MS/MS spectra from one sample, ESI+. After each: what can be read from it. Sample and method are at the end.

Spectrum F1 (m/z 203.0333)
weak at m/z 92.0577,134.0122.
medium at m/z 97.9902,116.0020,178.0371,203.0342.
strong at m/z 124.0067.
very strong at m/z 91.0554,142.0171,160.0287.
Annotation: Ion formula probably C11H7O4+. Some main peaks are unassigned, so the spectrum may be mixed. It comes off at 1.9 min.

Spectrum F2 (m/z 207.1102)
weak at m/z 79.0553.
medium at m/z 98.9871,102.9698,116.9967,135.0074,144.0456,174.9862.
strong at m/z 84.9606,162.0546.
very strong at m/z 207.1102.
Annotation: The ion is C9H16N2NaO2+. Another ion of the same compound would help confirm this. Some main peaks are unassigned, so the spectrum may be mixed. It comes off at 0.6 min.

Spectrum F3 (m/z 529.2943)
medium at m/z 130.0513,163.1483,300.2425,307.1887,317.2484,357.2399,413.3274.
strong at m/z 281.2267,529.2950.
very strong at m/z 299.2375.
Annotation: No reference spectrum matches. Formula candidates: C26H45N2O7S+ (score 0.11, explains 96%). It comes off at 4.9 min.

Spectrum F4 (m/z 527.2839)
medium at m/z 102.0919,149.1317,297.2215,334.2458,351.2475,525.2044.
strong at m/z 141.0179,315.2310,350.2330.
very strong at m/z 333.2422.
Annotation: Fragment formulas: 333.2422 C21H33O3+, 315.2310 C21H31O2+, 297.2215 C21H29O+, 141.0179 C6H5O4+. C27H43O10+; most likely C27H42O10 as [M+H]+. No structure assigned. (p = 0.84). It comes off at 4.2 min.
Candidates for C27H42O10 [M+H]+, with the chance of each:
19% CC12CC(=O)C3C(CCC4CC(OC5OC(C(=O)O)C(O)C(O)C5O)CCC43C)C1CCC2C(O)CO
4% CC12CCC(O)CC1CCC1C2CCC2(C)C1CCC2(O)C(=O)COC1OC(C(=O)O)C(O)C(O)C1O
77% none of these

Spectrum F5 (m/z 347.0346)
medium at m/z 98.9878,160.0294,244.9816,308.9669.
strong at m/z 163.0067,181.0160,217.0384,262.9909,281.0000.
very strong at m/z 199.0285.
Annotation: Reads as metal adduct ion. (p = 0.58). It comes off at 2.3 min.

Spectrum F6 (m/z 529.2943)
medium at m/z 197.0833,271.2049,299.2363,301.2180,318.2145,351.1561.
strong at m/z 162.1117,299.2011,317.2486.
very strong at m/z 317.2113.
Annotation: Ion formula probably C27H43O10+. What was isolated is the M+2 isotope of that ion. (p = 0.74). It comes off at 4.3 min.

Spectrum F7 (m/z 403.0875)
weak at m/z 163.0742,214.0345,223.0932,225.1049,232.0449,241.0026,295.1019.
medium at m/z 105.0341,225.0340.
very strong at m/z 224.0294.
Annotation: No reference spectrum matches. Formula candidates: C15H20N2O9P+ (score 0.09, explains 100%). It comes off at 1.5 min.

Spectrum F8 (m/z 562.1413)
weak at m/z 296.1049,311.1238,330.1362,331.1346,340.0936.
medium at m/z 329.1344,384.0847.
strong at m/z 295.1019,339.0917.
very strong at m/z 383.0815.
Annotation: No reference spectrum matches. Formula: undetermined. It comes off at 1.5 min.

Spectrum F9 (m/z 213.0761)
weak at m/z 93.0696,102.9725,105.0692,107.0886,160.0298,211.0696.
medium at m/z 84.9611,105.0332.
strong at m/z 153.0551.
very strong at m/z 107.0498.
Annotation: Ion formula probably C10H13O5+. (p = 0.87). It comes off at 3.2 min.

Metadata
Sample origin: Homo sapiens
Mass spectrometer: impact
Preparation in this study: C18 reversed-phase UHPLC on a Bruker Maxis Impact, positive polarity LC-MS/MS. Solvent blanks, standard mixes and swab blanks run alongside samples.
This injection: clinical group: non-type 1 diabetes; method: C18 RP-UHPLC, positive mode, Bruker Maxis Impact; material: Urine
Title: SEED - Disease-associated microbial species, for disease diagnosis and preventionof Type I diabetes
Keywords: SEED Grants, GNPS, Metabolomics, Type 1 Diabetes
